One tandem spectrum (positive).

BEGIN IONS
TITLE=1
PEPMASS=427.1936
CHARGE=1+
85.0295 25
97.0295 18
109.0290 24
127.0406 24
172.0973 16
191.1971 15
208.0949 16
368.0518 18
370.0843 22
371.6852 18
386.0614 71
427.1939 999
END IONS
By mass alone: 109.0290 C6H5O2+, 97.0295 C5H5O2+, 85.0295 C4H5O2+. Eluted at 1.7 min.

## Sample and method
Organism or sample type: Zea mays
MS platform: Q-Exactive
Health: healthy
Method: Q-Exactive LC-MS/MS
Data set: 3D-Maize I
